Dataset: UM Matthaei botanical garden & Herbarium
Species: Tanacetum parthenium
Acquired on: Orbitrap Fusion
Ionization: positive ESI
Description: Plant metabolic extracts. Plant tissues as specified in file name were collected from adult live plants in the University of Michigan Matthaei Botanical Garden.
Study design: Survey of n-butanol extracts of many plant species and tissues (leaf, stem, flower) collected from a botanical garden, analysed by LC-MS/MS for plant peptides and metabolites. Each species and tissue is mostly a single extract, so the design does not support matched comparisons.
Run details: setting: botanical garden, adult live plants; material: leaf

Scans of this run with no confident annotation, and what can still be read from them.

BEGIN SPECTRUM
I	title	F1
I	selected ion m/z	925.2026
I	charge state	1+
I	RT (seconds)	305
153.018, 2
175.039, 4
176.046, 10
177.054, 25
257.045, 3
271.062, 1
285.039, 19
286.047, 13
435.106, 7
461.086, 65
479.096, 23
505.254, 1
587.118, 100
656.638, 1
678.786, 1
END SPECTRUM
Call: Tentative composition C43H41O23+. Confidence 0.53.
Annotated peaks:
- 175.039: C10H7O3+
- 177.054: C10H9O3+
- 285.039: C15H9O6+
- 286.047: C15H10O6+•
- 435.106: C24H19O8+
- 461.086: C25H17O9+
- 479.096: C25H19O10+
- 587.118: C31H23O12+

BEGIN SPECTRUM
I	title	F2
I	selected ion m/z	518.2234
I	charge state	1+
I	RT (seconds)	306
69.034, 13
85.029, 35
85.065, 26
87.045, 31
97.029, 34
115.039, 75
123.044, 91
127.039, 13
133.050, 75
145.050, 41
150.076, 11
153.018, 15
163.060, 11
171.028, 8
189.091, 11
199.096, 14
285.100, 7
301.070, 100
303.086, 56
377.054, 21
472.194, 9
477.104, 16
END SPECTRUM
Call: C23H36NO12+; most likely C23H32O12 as [M+NH4]+. No structure assigned. Likely class: Fatty Acyls. Confidence 0.94.
Annotated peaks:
- 69.034: C4H5O+
- 85.029: C4H5O2+
- 85.065: C5H9O+
- 87.045: C4H7O2+
- 97.029: C5H5O2+
- 115.039: C5H7O3+
- 123.044: C7H7O2+
- 127.039: C6H7O3+
- 133.050: C5H9O4+
- 145.050: C6H9O4+
- 150.076: C5H12NO4+
- 153.018: C7H5O4+
- 163.060: C6H11O5+
- 171.028: C7H7O5+
- 189.091: C12H13O2+
- 199.096: C10H15O4+

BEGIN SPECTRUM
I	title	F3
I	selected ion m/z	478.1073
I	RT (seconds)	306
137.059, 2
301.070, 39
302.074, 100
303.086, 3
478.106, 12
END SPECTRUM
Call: Tentative composition C22H21O12+. What was isolated is the M+1 isotope of that ion.

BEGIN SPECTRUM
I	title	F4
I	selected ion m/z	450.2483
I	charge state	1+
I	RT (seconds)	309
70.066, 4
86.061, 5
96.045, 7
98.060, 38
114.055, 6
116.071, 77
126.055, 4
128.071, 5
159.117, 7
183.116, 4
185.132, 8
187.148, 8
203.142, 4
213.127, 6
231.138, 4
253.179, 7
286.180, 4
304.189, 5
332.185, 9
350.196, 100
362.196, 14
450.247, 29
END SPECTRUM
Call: C24H36NO7+; most likely C24H35NO7 as [M+H]+. No structure assigned. Confidence 0.84.
Annotated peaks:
- 86.061: C4H8NO+
- 96.045: C5H6NO+
- 98.060: C5H8NO+
- 114.055: C5H8NO2+
- 116.071: C5H10NO2+
- 128.071: C6H10NO2+
- 159.117: C12H15+
- 185.132: C14H17+
- 187.148: C14H19+
- 213.127: C15H17O+
- 231.138: C15H19O2+
- 253.179: C15H25O3+
- 286.180: C18H24NO2+
- 332.185: C19H26NO4+
- 350.196: C19H28NO5+
- 362.196: C20H28NO5+ loss of C4H8O2
- 450.247: C24H36NO7+ precursor

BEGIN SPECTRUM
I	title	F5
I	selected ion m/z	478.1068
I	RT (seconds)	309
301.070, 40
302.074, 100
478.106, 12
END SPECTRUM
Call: Tentative composition C22H21O12+. What was isolated is the M+1 isotope of that ion.

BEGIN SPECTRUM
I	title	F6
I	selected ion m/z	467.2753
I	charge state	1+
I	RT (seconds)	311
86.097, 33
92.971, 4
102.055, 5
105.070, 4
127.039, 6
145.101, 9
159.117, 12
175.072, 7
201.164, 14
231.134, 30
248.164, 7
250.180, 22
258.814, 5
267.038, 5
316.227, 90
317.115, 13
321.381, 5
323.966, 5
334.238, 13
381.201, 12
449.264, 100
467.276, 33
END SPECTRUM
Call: Tentative composition C24H39N2O7+. Confidence 0.86.
Annotated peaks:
- 86.097: C5H12N+
- 102.055: C4H8NO2+
- 105.070: C8H9+
- 127.039: C6H7O3+
- 145.101: C11H13+
- 159.117: C12H15+
- 175.072: C6H11N2O4+
- 201.164: C15H21+
- 231.134: C10H19N2O4+
- 248.164: C15H22NO2+
- 250.180: C15H24NO2+
- 316.227: C20H30NO2+
- 334.238: C20H32NO3+
- 381.201: C19H29N2O6+ loss of C5H10O
- 449.264: C24H37N2O6+ loss of H2O
- 467.276: C24H39N2O7+ precursor

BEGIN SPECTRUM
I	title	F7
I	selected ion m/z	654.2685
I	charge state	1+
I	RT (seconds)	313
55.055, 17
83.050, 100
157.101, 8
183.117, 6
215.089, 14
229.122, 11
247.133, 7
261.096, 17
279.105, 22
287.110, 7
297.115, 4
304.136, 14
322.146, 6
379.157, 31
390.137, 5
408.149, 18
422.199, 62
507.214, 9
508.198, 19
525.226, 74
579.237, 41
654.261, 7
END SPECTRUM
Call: Tentative composition C30H44N3O11S+. This scan alone may not settle the call. Confidence 0.83.
Annotated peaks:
- 55.055: C4H7+
- 83.050: C5H7O+
- 157.101: C12H13+
- 183.117: C14H15+
- 215.089: C14H15S+
- 229.122: C15H17O2+
- 247.133: C15H19O3+
- 261.096: C15H17O2S+
- 279.105: C15H19O3S+
- 297.115: C15H21O4S+
- 322.146: C17H24NO3S+
- 379.157: C20H27O5S+
- 390.137: C20H24NO5S+
- 422.199: C22H32NO5S+
- 525.226: C25H37N2O8S+
- 579.237: C28H39N2O9S+ loss of C2H5NO2

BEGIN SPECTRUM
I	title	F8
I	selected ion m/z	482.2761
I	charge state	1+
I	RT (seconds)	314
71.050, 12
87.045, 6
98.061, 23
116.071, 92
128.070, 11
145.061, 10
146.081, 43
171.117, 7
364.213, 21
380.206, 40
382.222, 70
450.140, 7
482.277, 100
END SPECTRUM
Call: Fragments with one fitting formula: 171.117 C13H15+, 146.081 C6H12NO3+, 145.061 C5H9N2O3+, 116.071 C5H10NO2+, 98.061 C5H8NO+, 71.050 C4H7O+. Formula candidates: C25H40NO8+ (86% of fragment height).

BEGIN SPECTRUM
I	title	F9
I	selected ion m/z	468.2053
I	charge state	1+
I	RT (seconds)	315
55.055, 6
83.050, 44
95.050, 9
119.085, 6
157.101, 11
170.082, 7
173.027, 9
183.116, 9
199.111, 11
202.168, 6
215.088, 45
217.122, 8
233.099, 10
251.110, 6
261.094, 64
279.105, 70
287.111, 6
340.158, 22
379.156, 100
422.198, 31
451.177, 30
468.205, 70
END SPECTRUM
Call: Tentative composition C23H34NO7S+. This scan alone may not settle the call. Confidence 0.76.
Annotated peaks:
- 55.055: C4H7+
- 83.050: C5H7O+
- 95.050: C6H7O+
- 119.085: C9H11+
- 157.101: C12H13+
- 170.082: C8H12NO3+
- 173.027: C7H9O3S+
- 183.116: C14H15+
- 199.111: C14H15O+
- 215.088: C14H15S+
- 217.122: C14H17O2+
- 233.099: C14H17OS+
- 251.110: C14H19O2S+
- 261.094: C15H17O2S+
- 279.105: C15H19O3S+
- 287.111: C17H19O2S+
- 340.158: C17H26NO4S+
- 379.156: C20H27O5S+ loss of C3H7NO2
- 422.198: C22H32NO5S+ loss of CH2O2
- 451.177: C23H31O7S+ loss of NH3
- 468.205: C23H34NO7S+ precursor

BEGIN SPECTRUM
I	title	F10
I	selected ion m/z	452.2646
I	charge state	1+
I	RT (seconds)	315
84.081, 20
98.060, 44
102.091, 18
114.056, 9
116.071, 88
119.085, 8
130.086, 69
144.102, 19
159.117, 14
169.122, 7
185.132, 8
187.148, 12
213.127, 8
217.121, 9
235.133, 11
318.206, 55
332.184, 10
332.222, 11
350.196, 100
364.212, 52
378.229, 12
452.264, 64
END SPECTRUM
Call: Tentative composition C24H38NO7+. Confidence 0.60.
Annotated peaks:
- 84.081: C5H10N+
- 98.060: C5H8NO+
- 102.091: C5H12NO+
- 114.056: C5H8NO2+
- 116.071: C5H10NO2+
- 119.085: C9H11+
- 130.086: C6H12NO2+
- 144.102: C7H14NO2+
- 159.117: C12H15+
- 169.122: C10H17O2+
- 185.132: C14H17+
- 187.148: C14H19+
- 213.127: C15H17O+
- 235.133: C14H19O3+
- 318.206: C19H28NO3+
- 332.184: C19H26NO4+
- 332.222: C20H30NO3+
- 350.196: C19H28NO5+
- 364.212: C20H30NO5+ loss of C4H8O2
- 378.229: C21H32NO5+ loss of C3H6O2
- 452.264: C24H38NO7+ precursor

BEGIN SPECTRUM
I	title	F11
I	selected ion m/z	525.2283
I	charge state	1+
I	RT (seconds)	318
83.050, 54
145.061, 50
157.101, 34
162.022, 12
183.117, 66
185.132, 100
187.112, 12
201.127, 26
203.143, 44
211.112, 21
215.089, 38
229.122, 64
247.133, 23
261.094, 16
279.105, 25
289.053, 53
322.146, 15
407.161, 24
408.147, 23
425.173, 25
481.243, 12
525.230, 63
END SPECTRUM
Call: C24H38NaO11+; most likely C24H38O11 as [M+Na]+. No structure assigned. This scan alone may not settle the call. Confidence 0.77.
Annotated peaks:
- 83.050: C5H7O+
- 157.101: C12H13+
- 183.117: C14H15+
- 185.132: C14H17+
- 187.112: C13H15O+
- 201.127: C14H17O+
- 203.143: C14H19O+
- 211.112: C15H15O+
- 215.089: C8H16NaO5+
- 229.122: C15H17O2+
- 247.133: C15H19O3+
- 261.094: C9H18NaO7+
- 279.105: C9H20NaO8+
- 289.053: C9H14NaO9+
- 481.243: C23H38NaO9+ loss of CO2
- 525.230: C24H38NaO11+ precursor

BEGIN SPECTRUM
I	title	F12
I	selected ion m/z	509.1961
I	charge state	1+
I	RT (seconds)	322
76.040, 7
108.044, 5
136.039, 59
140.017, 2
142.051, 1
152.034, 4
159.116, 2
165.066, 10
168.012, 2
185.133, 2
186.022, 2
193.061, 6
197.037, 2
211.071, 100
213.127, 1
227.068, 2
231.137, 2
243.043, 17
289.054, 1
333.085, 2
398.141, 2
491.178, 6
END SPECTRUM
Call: Tentative composition C24H33N2O8S+. Confidence 0.53.
Annotated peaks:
- 76.040: C2H6NO2+
- 108.044: C6H6NO+
- 136.039: C7H6NO2+
- 165.066: C8H9N2O2+
- 193.061: C9H9N2O3+
- 211.071: C9H11N2O4+

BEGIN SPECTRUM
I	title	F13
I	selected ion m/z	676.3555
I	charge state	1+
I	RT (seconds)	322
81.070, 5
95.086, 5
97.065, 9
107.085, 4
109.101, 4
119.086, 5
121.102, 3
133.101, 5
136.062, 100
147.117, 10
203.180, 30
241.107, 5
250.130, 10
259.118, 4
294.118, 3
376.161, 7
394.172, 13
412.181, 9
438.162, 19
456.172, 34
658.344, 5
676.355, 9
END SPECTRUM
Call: Tentative composition C32H54NO14+. This scan alone may not settle the call. Confidence 0.71.
Annotated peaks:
- 81.070: C6H9+
- 95.086: C7H11+
- 97.065: C6H9O+
- 109.101: C8H13+
- 119.086: C9H11+
- 133.101: C10H13+
- 147.117: C11H15+
- 203.180: C15H23+
- 241.107: C12H17O5+
- 250.130: C10H20NO6+
- 259.118: C12H19O6+
- 376.161: C16H26NO9+
- 394.172: C16H28NO10+
- 412.181: C16H30NO11+
- 438.162: C17H28NO12+
- 456.172: C17H30NO13+
- 658.344: C32H52NO13+ loss of H2O
- 676.355: C32H54NO14+ precursor

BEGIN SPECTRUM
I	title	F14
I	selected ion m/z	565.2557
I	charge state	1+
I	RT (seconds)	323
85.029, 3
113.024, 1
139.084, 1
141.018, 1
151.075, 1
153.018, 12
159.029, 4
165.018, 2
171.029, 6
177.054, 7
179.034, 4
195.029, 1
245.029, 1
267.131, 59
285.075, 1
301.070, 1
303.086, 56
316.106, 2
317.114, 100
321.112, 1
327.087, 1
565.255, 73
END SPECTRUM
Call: Formula candidates: C29H42O9P+ (98% of fragment height).

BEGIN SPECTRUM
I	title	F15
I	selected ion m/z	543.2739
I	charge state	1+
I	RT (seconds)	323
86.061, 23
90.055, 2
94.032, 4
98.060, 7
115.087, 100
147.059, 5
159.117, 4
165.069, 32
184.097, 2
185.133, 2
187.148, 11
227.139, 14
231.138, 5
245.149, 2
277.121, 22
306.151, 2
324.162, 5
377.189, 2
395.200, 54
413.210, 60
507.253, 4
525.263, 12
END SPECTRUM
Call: Precursor loses H2O to 525.263. Fragments with one fitting formula: 115.087 C5H11N2O+, 98.060 C5H8NO+, 86.061 C4H8NO+. Formula candidates: C26H43N2O8S+ (100% of fragment height).

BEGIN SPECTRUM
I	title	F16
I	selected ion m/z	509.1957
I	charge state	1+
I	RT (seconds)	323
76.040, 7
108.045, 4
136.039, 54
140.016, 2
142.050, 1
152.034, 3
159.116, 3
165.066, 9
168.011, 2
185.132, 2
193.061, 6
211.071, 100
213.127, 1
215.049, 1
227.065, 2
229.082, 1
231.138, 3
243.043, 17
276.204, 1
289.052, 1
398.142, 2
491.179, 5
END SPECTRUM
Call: Tentative composition C24H33N2O8S+. Confidence 0.53.
Annotated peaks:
- 76.040: C2H6NO2+
- 136.039: C7H6NO2+
- 165.066: C8H9N2O2+
- 193.061: C9H9N2O3+
- 211.071: C9H11N2O4+

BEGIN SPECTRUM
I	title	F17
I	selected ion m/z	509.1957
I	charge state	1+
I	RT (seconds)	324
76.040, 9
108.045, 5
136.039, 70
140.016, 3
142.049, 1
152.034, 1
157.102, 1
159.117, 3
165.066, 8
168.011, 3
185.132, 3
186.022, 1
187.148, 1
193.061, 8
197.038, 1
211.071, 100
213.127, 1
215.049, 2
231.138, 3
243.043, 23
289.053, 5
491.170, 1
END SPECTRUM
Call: Tentative composition C24H33N2O8S+. Confidence 0.53.
Annotated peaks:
- 76.040: C2H6NO2+
- 108.045: C6H6NO+
- 136.039: C7H6NO2+
- 165.066: C8H9N2O2+
- 193.061: C9H9N2O3+
- 211.071: C9H11N2O4+
- 289.053: C15H13O4S+

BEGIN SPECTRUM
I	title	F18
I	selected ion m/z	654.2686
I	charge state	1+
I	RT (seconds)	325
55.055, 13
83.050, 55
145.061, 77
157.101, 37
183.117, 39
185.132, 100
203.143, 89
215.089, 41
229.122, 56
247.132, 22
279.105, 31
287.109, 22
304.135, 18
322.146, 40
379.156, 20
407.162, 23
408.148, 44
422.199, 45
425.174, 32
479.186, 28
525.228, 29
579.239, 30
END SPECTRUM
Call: C30H44N3O11S+; most likely C30H43N3O11S as [M+H]+. No structure assigned. Likely class: Carboxylic acids and derivatives. Confidence 0.87.
Annotated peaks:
- 55.055: C4H7+
- 83.050: C5H7O+
- 145.061: C5H9N2O3+
- 157.101: C12H13+
- 183.117: C14H15+
- 185.132: C14H17+
- 203.143: C14H19O+
- 215.089: C14H15S+
- 229.122: C15H17O2+
- 247.132: C15H19O3+
- 279.105: C15H19O3S+
- 304.135: C8H22N3O9+
- 322.146: C17H24NO3S+
- 407.162: C20H27N2O5S+
- 408.148: C20H26NO6S+
- 479.186: C23H31N2O7S+
- 525.228: C25H37N2O8S+
- 579.239: C28H39N2O9S+ loss of C2H5NO2

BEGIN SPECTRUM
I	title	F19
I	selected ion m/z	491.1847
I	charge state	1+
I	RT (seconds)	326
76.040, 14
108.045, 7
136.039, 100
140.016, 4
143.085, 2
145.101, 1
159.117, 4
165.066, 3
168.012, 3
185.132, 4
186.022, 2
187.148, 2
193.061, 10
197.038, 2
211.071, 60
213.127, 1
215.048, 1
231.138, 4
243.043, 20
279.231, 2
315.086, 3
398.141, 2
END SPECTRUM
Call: Fragments with one fitting formula: 108.045 C6H6NO+, 76.040 C2H6NO2+. Formula candidates: C24H31N2O7S+ (100% of fragment height).

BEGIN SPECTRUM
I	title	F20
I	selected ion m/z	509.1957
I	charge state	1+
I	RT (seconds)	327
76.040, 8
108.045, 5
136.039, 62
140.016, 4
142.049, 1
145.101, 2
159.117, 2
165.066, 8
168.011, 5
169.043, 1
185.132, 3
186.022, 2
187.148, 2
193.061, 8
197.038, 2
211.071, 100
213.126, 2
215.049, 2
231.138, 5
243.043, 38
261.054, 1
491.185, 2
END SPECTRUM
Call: Tentative composition C24H33N2O8S+. Confidence 0.53.
Annotated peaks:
- 76.040: C2H6NO2+
- 108.045: C6H6NO+
- 136.039: C7H6NO2+
- 165.066: C8H9N2O2+
- 168.011: C7H6NO2S+
- 193.061: C9H9N2O3+
- 211.071: C9H11N2O4+
- 231.138: C15H19O2+

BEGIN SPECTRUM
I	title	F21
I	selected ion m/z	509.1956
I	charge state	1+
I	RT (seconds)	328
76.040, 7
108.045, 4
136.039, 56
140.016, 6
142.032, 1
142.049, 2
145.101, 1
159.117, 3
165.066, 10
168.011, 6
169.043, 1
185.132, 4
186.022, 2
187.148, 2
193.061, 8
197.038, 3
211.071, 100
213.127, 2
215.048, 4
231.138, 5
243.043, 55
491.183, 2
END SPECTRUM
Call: Tentative composition C24H33N2O8S+. Confidence 0.53.
Annotated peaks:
- 76.040: C2H6NO2+
- 108.045: C6H6NO+
- 136.039: C7H6NO2+
- 140.016: C6H6NOS+
- 165.066: C8H9N2O2+
- 168.011: C7H6NO2S+
- 185.132: C14H17+
- 193.061: C9H9N2O3+
- 211.071: C9H11N2O4+
- 215.048: C8H11N2O3S+
- 231.138: C15H19O2+

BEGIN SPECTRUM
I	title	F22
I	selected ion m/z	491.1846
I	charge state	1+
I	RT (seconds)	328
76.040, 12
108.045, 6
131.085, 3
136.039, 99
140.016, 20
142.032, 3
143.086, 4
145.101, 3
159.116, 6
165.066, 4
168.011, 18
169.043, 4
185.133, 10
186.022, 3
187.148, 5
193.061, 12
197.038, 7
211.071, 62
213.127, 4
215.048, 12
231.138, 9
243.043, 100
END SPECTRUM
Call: Fragments with one fitting formula: 159.116 C12H15+, 108.045 C6H6NO+, 76.040 C2H6NO2+. Formula candidates: C24H31N2O7S+ (100% of fragment height).
